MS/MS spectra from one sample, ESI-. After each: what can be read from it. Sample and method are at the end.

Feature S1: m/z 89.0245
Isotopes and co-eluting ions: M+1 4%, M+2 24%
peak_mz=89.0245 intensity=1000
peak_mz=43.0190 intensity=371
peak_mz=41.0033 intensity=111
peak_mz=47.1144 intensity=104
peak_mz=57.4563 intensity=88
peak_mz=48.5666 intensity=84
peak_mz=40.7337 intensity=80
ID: The ion is C3H5O3-. Retention time: 12.9 min. Energy setting: 77.
Fragment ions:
  41.0033: C2HO- (loss of CH4O2)
  43.0190: C2H3O- (loss of CH2O2)
  89.0245: precursor

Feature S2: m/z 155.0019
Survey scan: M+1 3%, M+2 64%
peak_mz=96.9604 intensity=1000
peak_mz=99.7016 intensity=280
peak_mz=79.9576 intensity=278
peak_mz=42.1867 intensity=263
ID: Ion C3H7O5S-, likely [M-H]- of C3H8O5S; structure open. This scan alone may not settle the call. Retention time: 12.8 min. Energy setting: 77.
Fragment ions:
  96.9604: HO4S- (loss of C3H6O)

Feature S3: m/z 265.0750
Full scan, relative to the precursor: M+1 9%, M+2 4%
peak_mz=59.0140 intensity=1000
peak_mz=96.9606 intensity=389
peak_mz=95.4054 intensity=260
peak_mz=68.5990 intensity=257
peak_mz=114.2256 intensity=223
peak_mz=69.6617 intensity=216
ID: Ion C10H17O6S-, likely [M-H]- of C10H18O6S; structure open. This scan alone may not settle the call. Retention time: 12.8 min. Energy setting: 77.
Fragment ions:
  59.0140: C2H3O2-
  96.9606: HO4S-

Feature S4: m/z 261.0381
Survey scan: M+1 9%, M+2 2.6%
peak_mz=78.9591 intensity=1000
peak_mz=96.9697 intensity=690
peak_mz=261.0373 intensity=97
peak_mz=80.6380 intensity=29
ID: [M-H]- of C6H15O9P, probably Sorbitol-6-phosphate, O=P(O)(O)OCC(O)C(O)C(O)C(O)CO. Retention time: 12.8 min. Energy setting: 77.
Fragment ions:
  78.9591: O3P- metaphosphate
  96.9697: H2O4P- dihydrogen phosphate
  261.0373: precursor
Chance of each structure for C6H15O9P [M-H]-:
  0.79 Sorbitol-6-phosphate, O=P(O)(O)OCC(O)C(O)C(O)C(O)CO
  0.21 other

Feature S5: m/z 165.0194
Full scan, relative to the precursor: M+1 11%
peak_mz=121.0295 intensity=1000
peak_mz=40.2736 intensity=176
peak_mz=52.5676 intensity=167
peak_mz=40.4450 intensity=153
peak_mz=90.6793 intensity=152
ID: Ion C8H5O4-, likely [M-H]- of C8H6O4; structure open. This scan alone may not settle the call. Retention time: 12.9 min. Energy setting: 77.
Fragment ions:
  121.0295: C7H5O2- (loss of CO2)

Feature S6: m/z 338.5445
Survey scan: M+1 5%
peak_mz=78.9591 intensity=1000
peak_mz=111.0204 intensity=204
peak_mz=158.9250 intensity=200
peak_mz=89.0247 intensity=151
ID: Likely inorganic or metal-containing ion. Retention time: 12.8 min. Energy setting: 77.

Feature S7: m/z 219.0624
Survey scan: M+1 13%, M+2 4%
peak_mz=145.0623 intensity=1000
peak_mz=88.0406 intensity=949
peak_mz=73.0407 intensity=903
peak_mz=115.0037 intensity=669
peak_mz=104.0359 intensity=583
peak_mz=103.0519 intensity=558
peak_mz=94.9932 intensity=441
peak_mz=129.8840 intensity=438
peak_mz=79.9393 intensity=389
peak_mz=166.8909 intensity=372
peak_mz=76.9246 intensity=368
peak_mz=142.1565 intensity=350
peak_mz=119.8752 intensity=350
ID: Ion C7H11N2O6-, likely [M-H]- of C7H12N2O6; structure open. Likely class: Carboxylic acids and derivatives. Retention time: 12.9 min. Energy setting: 77.
Fragment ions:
  73.0407: C2H5N2O-
  88.0406: C3H6NO2-
  103.0519: C3H7N2O2-
  104.0359: C3H6NO3-
  115.0037: C4H3O4-
  145.0623: C5H9N2O3- (loss of C2H2O3)
Chance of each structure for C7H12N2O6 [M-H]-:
  0.35 H-ser-asp-oh, NC(CO)C(=O)NC(CC(=O)O)C(=O)O
  0.05 2-[(2-amino-2-carboxyethyl)amino]butanedioic acid, NC(CNC(CC(=O)O)C(=O)O)C(=O)O
  0.03 O=C(O)CC(NC(=O)CNCO)C(=O)O (in silico)
  0.57 other

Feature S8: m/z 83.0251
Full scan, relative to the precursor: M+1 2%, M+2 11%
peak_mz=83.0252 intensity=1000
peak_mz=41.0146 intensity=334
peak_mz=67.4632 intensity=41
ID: Ion C3H3N2O-, likely [M-H]- of C3H4N2O; structure open. This scan alone may not settle the call. Retention time: 12.8 min. Energy setting: 77.
Chance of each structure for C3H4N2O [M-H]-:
  0.26 1,3-Dihydroimidazol-2-one, O=c1[nH]cc[nH]1
  0.03 Cyanoacetamide, N#CCC(N)=O
  0.71 other

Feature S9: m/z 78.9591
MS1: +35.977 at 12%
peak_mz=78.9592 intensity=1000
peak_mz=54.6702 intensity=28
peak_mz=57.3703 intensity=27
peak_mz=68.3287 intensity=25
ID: Tentative composition CClO2-. This scan alone may not settle the call. Retention time: 12.8 min. Energy setting: 77.

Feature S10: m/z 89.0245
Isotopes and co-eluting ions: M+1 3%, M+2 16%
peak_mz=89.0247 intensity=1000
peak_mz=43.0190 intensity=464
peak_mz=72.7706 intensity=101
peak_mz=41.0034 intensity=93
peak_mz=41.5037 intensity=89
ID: The ion is C3H5O3-. Retention time: 12.8 min. Energy setting: 77.
Fragment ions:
  41.0034: C2HO- (loss of CH4O2)
  43.0190: C2H3O- (loss of CH2O2)
  89.0247: precursor

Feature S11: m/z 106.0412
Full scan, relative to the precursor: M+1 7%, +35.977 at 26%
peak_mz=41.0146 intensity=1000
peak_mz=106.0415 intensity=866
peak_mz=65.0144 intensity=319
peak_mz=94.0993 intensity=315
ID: Ion C5H4N3-, likely [M-H]- of C5H5N3; structure open. Retention time: 12.9 min. Energy setting: 77.
Fragment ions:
  65.0144: C3HN2- (loss of C2H3N)
  106.0415: precursor

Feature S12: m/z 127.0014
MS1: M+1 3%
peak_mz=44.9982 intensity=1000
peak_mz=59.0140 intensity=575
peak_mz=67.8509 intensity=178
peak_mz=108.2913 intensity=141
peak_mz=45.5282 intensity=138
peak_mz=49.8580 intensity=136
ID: Likely salt cluster ion: C3H4O4Na-. Retention time: 12.8 min. Energy setting: 77.

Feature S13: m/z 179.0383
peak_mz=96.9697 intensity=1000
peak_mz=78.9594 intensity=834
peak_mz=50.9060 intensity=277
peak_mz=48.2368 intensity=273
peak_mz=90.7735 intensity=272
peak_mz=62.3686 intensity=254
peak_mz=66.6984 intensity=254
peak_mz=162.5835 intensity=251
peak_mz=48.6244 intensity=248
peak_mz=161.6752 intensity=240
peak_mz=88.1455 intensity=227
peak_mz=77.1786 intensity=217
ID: Tentative composition C6H11O4S-. Another ion of the same compound would help confirm this. Much of the strong signal is not assigned to this ion. The spectrum may be mixed. Retention time: 12.9 min. Energy setting: 77.

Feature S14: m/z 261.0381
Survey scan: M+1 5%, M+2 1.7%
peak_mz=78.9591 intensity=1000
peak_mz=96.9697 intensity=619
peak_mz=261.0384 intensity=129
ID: [M-H]- of C6H15O9P, probably Sorbitol-6-phosphate, O=P(O)(O)OCC(O)C(O)C(O)C(O)CO. Retention time: 12.9 min. Energy setting: 77.
Fragment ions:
  78.9591: O3P- metaphosphate
  96.9697: H2O4P- dihydrogen phosphate
  261.0384: precursor
Chance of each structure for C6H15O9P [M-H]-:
  0.79 Sorbitol-6-phosphate, O=P(O)(O)OCC(O)C(O)C(O)C(O)CO
  0.21 other

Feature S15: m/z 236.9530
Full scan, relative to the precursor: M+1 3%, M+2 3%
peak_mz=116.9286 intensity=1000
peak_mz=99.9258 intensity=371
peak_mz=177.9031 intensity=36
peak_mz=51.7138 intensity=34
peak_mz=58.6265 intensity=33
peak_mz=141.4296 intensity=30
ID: Likely iron adduct ion: FeC5H9O5S-. Retention time: 12.9 min. Energy setting: 77.

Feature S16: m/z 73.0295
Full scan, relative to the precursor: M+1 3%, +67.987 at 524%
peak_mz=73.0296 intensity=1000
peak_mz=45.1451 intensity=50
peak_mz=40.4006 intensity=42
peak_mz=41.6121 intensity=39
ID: The ion is C3H5O2-. This scan alone may not settle the call. Retention time: 12.8 min. Energy setting: 77.

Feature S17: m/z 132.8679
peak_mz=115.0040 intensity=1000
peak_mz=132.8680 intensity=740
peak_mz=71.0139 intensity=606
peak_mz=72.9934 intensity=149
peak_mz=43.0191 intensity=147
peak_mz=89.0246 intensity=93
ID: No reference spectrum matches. No formula scored well. The spectrum may be mixed. Retention time: 12.8 min. Energy setting: 77.

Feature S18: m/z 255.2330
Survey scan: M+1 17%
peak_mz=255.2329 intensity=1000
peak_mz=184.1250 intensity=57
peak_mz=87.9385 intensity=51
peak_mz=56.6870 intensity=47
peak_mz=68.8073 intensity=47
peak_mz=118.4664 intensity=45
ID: Tentative composition C16H31O2-. This scan alone may not settle the call. Retention time: 12.8 min. Energy setting: 77.

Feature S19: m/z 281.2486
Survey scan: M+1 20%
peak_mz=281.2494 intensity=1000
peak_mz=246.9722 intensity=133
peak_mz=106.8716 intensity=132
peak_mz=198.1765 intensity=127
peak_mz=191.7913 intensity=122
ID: The ion is C18H33O2-. Retention time: 12.8 min. Energy setting: 77.

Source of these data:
Organism or sample type: Escherichia coli
Mass spectrometer: Thermo Orbitrap Exploris 240
Sample metadata: strain: clinical isolate; material: bacterial cell pellet; dose: 4x MIC; time: 2 h
Project: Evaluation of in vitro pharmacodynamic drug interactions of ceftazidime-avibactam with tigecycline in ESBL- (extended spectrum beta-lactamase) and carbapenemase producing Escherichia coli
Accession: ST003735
